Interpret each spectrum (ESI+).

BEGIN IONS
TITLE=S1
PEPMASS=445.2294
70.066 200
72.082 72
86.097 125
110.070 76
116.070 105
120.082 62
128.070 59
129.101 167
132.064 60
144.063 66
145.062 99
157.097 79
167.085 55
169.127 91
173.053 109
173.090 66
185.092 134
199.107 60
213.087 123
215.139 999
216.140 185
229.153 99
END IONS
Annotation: By mass alone: 116.070 C5H10NO2+, 110.070 C5H8N3+, 70.066 C4H8N+. No formula scored well. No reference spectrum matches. Observed at 187 s.

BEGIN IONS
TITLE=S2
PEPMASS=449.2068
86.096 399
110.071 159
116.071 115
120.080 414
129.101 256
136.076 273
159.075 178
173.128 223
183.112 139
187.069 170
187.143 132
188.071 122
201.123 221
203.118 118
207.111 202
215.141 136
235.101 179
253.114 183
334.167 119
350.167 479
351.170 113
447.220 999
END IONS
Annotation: C18H33N4O7S+; most likely C18H32N4O7S as [M+H]+. No structure assigned. This scan alone may not settle the call. Confidence 0.87. Observed at 206 s.
Peak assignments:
- 86.096 C5H12N+
- 110.071 C5H8N3+
- 120.080 C8H10N+
- 136.076 C8H10NO+
- 173.128 C8H17N2O2+
- 183.112 C9H15N2O2+
- 187.143 C9H19N2O2+
- 201.123 C9H17N2O3+
- 203.118 C12H15N2O+
- 215.141 C15H19O+
- 235.101 C11H15N4S+
- 253.114 C7H17N4O6+
- 334.167 C15H28NO5S+

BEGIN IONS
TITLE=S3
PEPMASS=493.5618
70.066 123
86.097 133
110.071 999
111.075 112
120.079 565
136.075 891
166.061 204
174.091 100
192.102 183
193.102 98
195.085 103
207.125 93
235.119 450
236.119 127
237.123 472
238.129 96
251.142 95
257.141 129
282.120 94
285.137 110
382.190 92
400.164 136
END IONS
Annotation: By mass alone: 136.075 C8H10NO+, 86.097 C5H12N+, 70.066 C4H8N+. No formula scored well. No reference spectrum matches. Observed at 237 s.

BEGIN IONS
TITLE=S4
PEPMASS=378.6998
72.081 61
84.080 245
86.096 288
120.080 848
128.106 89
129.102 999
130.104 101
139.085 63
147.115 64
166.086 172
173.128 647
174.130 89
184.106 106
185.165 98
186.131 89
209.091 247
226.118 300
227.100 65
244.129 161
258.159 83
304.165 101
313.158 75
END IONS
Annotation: By mass alone: 129.102 C6H13N2O+, 120.080 C8H10N+, 86.096 C5H12N+, 84.080 C5H10N+, 72.081 C4H10N+. No formula scored well. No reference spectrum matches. Observed at 239 s.

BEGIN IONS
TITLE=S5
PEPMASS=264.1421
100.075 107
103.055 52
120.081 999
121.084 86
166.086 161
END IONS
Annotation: C11H22NO6+; most likely C11H21NO6 as [M+H]+. No structure assigned. Likely class: Carboxylic acids and derivatives. This scan alone may not settle the call. Confidence 0.74. Observed at 69 s.
Peak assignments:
- 100.075 C5H10NO+
- 103.055 C8H7+
- 120.081 C8H10N+
- 166.086 C9H12NO2+

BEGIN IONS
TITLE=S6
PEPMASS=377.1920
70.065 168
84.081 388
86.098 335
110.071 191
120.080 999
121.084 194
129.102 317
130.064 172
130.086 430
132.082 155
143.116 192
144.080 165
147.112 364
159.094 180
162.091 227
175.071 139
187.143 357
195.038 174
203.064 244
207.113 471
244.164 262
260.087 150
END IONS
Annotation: By mass alone: 147.112 C6H15N2O2+, 144.080 C10H10N+, 130.064 C9H8N+, 120.080 C8H10N+, 84.081 C5H10N+, 70.065 C4H8N+. No formula scored well. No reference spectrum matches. Observed at 201 s.

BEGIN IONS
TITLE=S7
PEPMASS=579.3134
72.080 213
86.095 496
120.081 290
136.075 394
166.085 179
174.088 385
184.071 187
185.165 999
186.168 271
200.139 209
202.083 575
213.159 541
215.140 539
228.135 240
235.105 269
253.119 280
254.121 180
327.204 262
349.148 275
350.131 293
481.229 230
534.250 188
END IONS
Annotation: By mass alone: 120.081 C8H10N+, 72.080 C4H10N+. No formula scored well. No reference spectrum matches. Observed at 220 s.

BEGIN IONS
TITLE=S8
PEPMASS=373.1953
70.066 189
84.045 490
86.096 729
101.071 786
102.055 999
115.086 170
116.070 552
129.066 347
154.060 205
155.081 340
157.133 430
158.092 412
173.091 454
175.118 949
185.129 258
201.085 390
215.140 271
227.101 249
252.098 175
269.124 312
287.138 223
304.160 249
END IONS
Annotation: By mass alone: 173.091 C7H13N2O3+, 157.133 C8H17N2O+, 129.066 C5H9N2O2+, 116.070 C5H10NO2+, 115.086 C5H11N2O+, 102.055 C4H8NO2+, 101.071 C4H9N2O+, 86.096 C5H12N+, 84.045 C4H6NO+. No formula scored well. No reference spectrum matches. Observed at 183 s.

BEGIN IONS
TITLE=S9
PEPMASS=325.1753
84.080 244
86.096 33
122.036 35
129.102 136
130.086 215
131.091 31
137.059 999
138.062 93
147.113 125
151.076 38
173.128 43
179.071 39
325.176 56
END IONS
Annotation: C16H25N2O5+; most likely C16H24N2O5 as [M+H]+. No structure assigned. Likely class: Carboxylic acids and derivatives. Confidence 0.89. Observed at 182 s.
Peak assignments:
- 84.080 C5H10N+
- 129.102 C6H13N2O+
- 130.086 C6H12NO2+
- 137.059 C8H9O2+
- 147.113 C6H15N2O2+
- 173.128 C8H17N2O2+
- 325.176 C16H25N2O5+ precursor

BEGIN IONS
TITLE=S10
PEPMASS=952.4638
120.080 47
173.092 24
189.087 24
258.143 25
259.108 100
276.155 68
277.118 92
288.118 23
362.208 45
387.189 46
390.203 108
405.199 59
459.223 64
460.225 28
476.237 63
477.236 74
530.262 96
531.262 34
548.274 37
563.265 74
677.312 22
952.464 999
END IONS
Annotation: Best ion formula, uncertain: C42H66N9O16+. Confidence 0.66. Observed at 232 s.
Peak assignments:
- 120.080 C8H10N+
- 173.092 C7H13N2O3+
- 259.108 C14H15N2O3+
- 952.464 C42H66N9O16+ precursor

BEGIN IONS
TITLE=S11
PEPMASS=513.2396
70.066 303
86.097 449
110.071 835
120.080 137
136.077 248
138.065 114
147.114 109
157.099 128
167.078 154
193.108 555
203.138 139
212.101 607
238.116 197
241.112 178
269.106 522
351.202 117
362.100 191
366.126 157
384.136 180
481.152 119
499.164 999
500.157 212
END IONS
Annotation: By mass alone: 138.065 C6H8N3O+, 120.080 C8H10N+, 110.071 C5H8N3+, 70.066 C4H8N+. No formula scored well. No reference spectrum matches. Observed at 228 s.

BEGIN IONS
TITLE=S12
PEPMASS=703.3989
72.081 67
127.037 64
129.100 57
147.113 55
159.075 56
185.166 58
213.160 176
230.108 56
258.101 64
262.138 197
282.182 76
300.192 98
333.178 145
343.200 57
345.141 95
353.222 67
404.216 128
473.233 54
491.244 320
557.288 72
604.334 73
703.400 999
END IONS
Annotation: C30H55N8O11+; most likely C30H54N8O11 as [M+H]+. No structure assigned. Likely class: Carboxylic acids and derivatives. Confidence 0.85. Observed at 181 s.
Possible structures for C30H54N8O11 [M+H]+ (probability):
- CC(C)CC(NC(=O)C(N)C(C)C)C(=O)NC(CO)C(=O)NC(C)C(=O)NC(C)C(=O)NC(CC(=O)O)C(=O)NC(CCCCN)C(=O)O (in silico), p=0.08
- CCC(C)C(NC(=O)C(N)C(C)C)C(=O)NC(CO)C(=O)NC(C)C(=O)NC(C)C(=O)NC(CC(=O)O)C(=O)NC(CCCCN)C(=O)O (in silico), p=0.06
- none of these, p=0.86
Peak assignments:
- 72.081 C4H10N+
- 127.037 C4H5N3O2+•
- 159.075 C6H11N2O3+
- 213.160 C11H21N2O2+
- 258.101 C17H12N3+
- 262.138 C10H20N3O5+
- 353.222 C22H29N2O2+
- 404.216 C21H30N3O5+
- 491.244 C19H35N6O9+
- 557.288 C19H41N8O11+
- 604.334 C28H44N8O7+•
- 703.400 C30H55N8O11+ precursor

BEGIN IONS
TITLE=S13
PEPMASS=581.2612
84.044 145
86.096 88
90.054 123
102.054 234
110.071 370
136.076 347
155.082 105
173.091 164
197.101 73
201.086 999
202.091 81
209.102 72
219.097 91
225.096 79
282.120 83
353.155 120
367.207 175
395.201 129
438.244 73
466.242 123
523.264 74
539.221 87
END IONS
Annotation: By mass alone: 173.091 C7H13N2O3+, 136.076 C8H10NO+, 110.071 C5H8N3+, 102.054 C4H8NO2+, 90.054 C3H8NO2+, 86.096 C5H12N+, 84.044 C4H6NO+. No formula scored well. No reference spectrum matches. Observed at 190 s.

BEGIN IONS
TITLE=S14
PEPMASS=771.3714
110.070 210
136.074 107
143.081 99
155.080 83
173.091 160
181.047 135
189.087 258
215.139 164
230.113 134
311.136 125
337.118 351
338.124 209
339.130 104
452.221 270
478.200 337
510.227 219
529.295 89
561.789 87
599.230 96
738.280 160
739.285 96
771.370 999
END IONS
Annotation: By mass alone: 143.081 C6H11N2O2+. No formula scored well. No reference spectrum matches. Observed at 228 s.

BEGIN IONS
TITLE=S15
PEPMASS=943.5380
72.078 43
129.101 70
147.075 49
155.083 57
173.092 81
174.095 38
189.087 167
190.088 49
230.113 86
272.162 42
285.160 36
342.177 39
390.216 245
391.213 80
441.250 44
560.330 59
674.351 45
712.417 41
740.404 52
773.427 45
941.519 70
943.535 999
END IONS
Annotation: [M+NH4]+ of C47H75NO17; a weak lead is Nystatin, CC1C=CC=CCCC=CC=CC=CC=CC(OC2OC(C)C(O)C(N)C2O)CC2OC(O)(CC(O)C(O)CCC(O)CC(O)CC(O)CC(=O)OC(C)C(C)C1O)CC(O)C2C(=O)O or something close to it. Confidence 0.58. Observed at 239 s.
Possible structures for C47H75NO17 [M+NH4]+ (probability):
- Nystatin, CC1C=CC=CCCC=CC=CC=CC=CC(OC2OC(C)C(O)C(N)C2O)CC2OC(O)(CC(O)C(O)CCC(O)CC(O)CC(O)CC(=O)OC(C)C(C)C1O)CC(O)C2C(=O)O, p=0.28
- none of these, p=0.72
Peak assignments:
- 129.101 C6H13N2O+
- 147.075 C5H11N2O3+
- 173.092 C7H13N2O3+
- 189.087 C7H13N2O4+
- 285.160 C17H21N2O2+
- 391.213 C25H29NO3+•
- 674.351 C33H54O14+•
- 740.404 C34H62NO16+
- 943.535 C47H79N2O17+ precursor

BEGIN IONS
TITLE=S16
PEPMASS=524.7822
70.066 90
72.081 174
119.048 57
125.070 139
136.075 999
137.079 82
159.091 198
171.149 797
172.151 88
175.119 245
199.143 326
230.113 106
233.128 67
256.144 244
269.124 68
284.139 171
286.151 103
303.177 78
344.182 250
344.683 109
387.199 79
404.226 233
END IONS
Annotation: By mass alone: 159.091 C10H11N2+, 136.075 C8H10NO+, 72.081 C4H10N+, 70.066 C4H8N+. No formula scored well. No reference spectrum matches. Observed at 226 s.

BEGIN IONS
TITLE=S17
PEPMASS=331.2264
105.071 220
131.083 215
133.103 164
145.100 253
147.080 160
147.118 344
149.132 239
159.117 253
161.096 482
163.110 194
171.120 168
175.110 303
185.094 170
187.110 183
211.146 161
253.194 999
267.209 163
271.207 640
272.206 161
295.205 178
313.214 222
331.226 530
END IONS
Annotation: Composition C21H31O3+; not identified further. Another ion of the same compound would help confirm this. Observed at 283 s.

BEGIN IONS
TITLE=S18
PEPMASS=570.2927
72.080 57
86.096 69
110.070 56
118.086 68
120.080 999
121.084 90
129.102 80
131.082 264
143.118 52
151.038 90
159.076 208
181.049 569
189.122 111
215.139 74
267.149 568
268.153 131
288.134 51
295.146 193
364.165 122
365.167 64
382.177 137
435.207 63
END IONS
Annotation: Best ion formula, uncertain: C29H40N5O7+. This spectrum alone may not be enough to confirm it. Confidence 0.54. Observed at 236 s.
Peak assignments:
- 72.080 C4H10N+
- 86.096 C5H12N+
- 118.086 C5H12NO2+
- 120.080 C8H10N+
- 129.102 C6H13N2O+
- 131.082 C5H11N2O2+
- 143.118 C7H15N2O+
- 151.038 C8H7O3+
- 159.076 C6H11N2O3+
- 181.049 C9H9O4+
- 189.122 C8H17N2O3+
- 215.139 C10H19N2O3+
- 267.149 C17H19N2O+
- 288.134 C15H18N3O3+
- 295.146 C23H19+
- 364.165 C21H22N3O3+

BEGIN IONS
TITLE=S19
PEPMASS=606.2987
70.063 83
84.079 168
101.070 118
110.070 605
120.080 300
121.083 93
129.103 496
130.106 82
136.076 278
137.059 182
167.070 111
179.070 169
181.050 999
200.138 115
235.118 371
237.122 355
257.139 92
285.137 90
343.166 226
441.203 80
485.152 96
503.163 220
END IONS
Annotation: By mass alone: 136.076 C8H10NO+, 129.103 C6H13N2O+, 120.080 C8H10N+, 110.070 C5H8N3+, 101.070 C4H9N2O+. No formula scored well. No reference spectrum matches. Observed at 251 s.

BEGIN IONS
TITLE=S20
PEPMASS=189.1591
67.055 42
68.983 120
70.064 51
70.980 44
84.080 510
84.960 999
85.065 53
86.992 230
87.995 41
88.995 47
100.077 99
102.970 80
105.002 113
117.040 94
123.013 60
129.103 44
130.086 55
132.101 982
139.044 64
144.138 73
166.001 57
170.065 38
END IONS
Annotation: Composition C9H21N2O2+; not identified further. This scan alone may not settle the call. Confidence 0.98. Observed at 15 s.
Possible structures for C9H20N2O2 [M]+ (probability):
- Nepsilon,nepsilon,nepsilon-trimethyllysine, C[N+](C)(C)CCCCC(N)C(=O)[O-], p=0.19
- none of these, p=0.81
Peak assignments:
- 67.055 C5H7+
- 70.064 C4H8N+
- 84.080 C5H10N+
- 85.065 C5H9O+
- 130.086 C6H12NO2+
- 132.101 C6H14NO2+
- 144.138 C8H18NO+

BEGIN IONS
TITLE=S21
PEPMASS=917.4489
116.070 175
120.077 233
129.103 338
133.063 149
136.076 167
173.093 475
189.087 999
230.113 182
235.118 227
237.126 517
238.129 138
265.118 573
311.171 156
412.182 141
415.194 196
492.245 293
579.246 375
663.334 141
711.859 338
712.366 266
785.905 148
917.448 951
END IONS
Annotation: By mass alone: 136.076 C8H10NO+, 129.103 C6H13N2O+, 116.070 C5H10NO2+. No formula scored well. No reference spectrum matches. Observed at 231 s.

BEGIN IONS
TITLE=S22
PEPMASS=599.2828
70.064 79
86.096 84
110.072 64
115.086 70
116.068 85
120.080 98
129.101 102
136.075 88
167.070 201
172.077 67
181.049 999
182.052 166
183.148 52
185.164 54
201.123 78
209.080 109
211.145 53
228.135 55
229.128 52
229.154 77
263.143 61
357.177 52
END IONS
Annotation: By mass alone: 120.080 C8H10N+, 115.086 C5H11N2O+, 86.096 C5H12N+. No formula scored well. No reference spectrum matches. Observed at 232 s.

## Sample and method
Species: Acinonyx jubatus
Mass spectrometer: maXis
Sample metadata: material: feces; health: healthy; method: C18 positive ESI maXis
Data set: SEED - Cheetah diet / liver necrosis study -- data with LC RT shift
